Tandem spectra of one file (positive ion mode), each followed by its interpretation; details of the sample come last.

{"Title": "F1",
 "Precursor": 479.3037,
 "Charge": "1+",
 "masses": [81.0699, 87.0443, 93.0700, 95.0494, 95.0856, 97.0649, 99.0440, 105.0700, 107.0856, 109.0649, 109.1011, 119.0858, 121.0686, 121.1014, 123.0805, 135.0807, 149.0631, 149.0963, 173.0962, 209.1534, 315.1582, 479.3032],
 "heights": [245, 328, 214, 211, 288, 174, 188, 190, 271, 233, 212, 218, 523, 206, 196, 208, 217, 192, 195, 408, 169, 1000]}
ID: Candidate ion formulas, none certain: C24H47O7S+ 0.83. Top candidate: [M+H]+ of C24H46O7S. If C24H47O7S+: fragment formulas: 209.1534 C13H21O2+, 173.0962 C12H13O+, 149.0963 C10H13O+, 149.0631 C6H13O2S+, 135.0807 C9H11O+, 123.0805 C8H11O+, 121.1014 C9H13+, 121.0686 C5H13OS+, 119.0858 C9H11+, 109.1011 C8H13+, 109.0649 C7H9O+, 107.0856 C8H11+, 105.0700 C8H9+, 99.0440 C5H7O2+, 97.0649 C6H9O+, 95.0856 C7H11+, 95.0494 C6H7O+, 93.0700 C7H9+, 87.0443 C4H7O2+, 81.0699 C6H9+. Eluted at 9.6 min.

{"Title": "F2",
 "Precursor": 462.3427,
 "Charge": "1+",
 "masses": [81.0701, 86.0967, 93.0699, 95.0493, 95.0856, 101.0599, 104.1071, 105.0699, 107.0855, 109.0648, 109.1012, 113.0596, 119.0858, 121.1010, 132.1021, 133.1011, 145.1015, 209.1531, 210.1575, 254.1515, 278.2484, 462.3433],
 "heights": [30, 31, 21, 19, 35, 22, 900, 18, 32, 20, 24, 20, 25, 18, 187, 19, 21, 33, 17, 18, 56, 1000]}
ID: Tentatively LDGCC 14:0, CCCCCCCCCCCCCC(=O)OCC(O)COC(OCC[N+](C)(C)C)C(=O)[O-] or a related isomer (C24H47NO7, [M+H]+). Estimated probability 0.64. Eluted at 9.6 min.
Chance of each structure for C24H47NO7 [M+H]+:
LDGCC 14:0, CCCCCCCCCCCCCC(=O)OCC(O)COC(OCC[N+](C)(C)C)C(=O)[O-], p=43%
something else, p=57%
Peak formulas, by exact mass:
104.1071 C5H14NO+
132.1021 C6H14NO2+
462.3433 C24H48NO7+ (precursor)

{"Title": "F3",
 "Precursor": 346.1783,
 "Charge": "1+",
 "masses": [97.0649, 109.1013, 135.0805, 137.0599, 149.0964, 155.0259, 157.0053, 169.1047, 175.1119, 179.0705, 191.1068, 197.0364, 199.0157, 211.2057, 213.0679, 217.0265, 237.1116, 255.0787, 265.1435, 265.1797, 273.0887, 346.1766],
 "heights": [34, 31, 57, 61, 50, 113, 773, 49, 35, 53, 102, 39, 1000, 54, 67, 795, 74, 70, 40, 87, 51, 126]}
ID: Small ions: 137.0599 C8H9O2+, 135.0805 C9H11O+. Eluted at 9.6 min.

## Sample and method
Source given for the study: Ocean Environmental Samples
Mass spectrometer: Q Exactive
Method: Q Exactive LC-MS
Dataset: 220420 PlumesBlooms EnvMetabOrbi
